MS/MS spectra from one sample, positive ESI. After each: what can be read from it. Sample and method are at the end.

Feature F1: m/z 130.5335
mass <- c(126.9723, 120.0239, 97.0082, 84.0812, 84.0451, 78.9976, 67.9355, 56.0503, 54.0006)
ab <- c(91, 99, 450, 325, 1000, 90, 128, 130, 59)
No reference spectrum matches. No formula scored well. RT = 621 s

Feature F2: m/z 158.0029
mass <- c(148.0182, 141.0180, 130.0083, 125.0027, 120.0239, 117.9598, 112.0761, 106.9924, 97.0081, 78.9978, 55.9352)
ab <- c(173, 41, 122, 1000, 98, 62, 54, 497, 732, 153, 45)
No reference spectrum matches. No formula scored well. Precursor loses CO to 130.0083. RT = 619 s

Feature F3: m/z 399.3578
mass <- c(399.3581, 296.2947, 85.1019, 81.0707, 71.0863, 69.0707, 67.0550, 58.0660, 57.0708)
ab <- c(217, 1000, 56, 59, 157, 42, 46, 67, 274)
The ion is C23H47N2O3+. RT = 631 s

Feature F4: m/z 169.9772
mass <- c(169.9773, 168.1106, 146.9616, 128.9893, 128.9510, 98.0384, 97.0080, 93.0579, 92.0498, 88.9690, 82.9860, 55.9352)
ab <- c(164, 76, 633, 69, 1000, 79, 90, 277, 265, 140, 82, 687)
Reads as inorganic or metal-containing ion. (p = 0.80). RT = 611 s

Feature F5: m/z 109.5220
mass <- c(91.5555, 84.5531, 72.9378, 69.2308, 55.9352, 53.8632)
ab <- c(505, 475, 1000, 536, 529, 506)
Reads as inorganic or metal-containing ion. A better scan would help confirm this. (p = 0.78). RT = 614 s

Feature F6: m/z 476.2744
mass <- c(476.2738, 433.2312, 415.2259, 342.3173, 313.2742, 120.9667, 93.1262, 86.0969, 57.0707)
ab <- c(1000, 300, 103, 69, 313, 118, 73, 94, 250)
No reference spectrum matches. No formula scored well. Small ions: 86.0969 C5H12N+, 57.0707 C4H9+. Possible markers: 86.0969 (leucine or isoleucine immonium). RT = 628 s

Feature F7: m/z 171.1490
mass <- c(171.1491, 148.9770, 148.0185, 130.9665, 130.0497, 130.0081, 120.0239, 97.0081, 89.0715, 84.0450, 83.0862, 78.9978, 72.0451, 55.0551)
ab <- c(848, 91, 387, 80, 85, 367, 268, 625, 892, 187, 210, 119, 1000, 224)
ion <- c("C9H19N2O+ (precursor)", NA, NA, NA, NA, NA, NA, NA, "C3H9N2O+ (loss of C6H10)", "C4H6NO+ (loss of C5H13N)", "C6H11+ (loss of C3H8N2O)", NA, "C3H6NO+ (loss of C6H13N)", "C4H7+")
Likely formula C9H18N2O ([M+H]+, ion C9H19N2O+). (p = 0.79). RT = 610 s.
Chance of each structure for C9H18N2O [M+H]+: 3-Cyclohexyl-1,1-dimethylurea, CN(C)C(=O)NC1CCCCC1, p=0.43; other, p=0.57

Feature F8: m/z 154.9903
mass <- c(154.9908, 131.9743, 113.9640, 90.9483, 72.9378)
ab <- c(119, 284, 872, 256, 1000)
Reads as inorganic or metal-containing ion. (p = 0.80). RT = 623 s

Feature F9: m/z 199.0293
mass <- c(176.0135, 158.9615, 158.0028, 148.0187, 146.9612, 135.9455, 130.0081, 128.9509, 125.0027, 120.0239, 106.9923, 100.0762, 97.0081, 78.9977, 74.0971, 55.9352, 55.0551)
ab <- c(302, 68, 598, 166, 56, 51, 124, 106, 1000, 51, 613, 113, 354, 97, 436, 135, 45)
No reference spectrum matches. No formula scored well. RT = 613 s

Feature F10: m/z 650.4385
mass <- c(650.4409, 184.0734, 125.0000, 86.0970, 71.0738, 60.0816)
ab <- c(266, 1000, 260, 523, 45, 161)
ion <- c("C33H65NO9P+ (precursor)", "C5H15NO4P+", "C2H6O4P+", "C5H12N+", NA, "C3H10N+")
Likely the lipid PC 25:1;O (C33H65NO9P, [M]+). (p = 0.70). RT = 616 s

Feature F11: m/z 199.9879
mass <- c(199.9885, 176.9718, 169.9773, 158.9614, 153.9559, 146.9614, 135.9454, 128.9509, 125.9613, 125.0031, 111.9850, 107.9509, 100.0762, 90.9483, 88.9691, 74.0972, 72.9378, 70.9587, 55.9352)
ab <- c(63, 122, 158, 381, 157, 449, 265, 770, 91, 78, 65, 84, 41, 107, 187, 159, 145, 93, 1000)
Reads as inorganic or metal-containing ion. (p = 0.80). RT = 619 s

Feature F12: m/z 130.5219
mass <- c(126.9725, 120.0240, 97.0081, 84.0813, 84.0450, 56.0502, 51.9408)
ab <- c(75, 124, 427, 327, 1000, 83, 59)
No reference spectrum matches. No formula scored well. RT = 624 s

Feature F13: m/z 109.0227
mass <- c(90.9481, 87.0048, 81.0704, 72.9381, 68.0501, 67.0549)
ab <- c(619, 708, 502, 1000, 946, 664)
Reads as inorganic or metal-containing ion. A better scan would help confirm this. (p = 0.78). RT = 611 s

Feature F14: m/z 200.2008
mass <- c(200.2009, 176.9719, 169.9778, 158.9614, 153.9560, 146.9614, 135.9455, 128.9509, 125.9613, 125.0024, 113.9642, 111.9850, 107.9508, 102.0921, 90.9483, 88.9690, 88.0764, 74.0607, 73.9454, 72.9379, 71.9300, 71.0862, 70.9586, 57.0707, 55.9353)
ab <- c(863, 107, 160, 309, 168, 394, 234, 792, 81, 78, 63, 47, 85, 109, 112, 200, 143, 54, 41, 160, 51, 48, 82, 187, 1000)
The ion is C12H26NO+. Much of the strong signal is not assigned to this ion. RT = 629 s

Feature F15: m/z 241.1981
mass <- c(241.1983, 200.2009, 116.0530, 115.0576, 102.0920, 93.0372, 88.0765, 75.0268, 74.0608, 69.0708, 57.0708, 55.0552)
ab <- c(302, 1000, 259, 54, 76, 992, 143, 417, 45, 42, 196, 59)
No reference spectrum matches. No formula scored well. Small ions: 57.0708 C4H9+. RT = 628 s

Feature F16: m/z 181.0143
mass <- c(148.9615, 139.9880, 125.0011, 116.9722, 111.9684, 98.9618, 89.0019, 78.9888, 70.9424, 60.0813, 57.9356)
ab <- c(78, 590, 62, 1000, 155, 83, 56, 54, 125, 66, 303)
Reads as inorganic or metal-containing ion. (p = 0.80). RT = 632 s

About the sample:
Instrument: Q Exactive
This injection: run type: pooled QC
Study: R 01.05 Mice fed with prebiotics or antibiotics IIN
Keywords: Mice serum, antibiotics, prebiotics
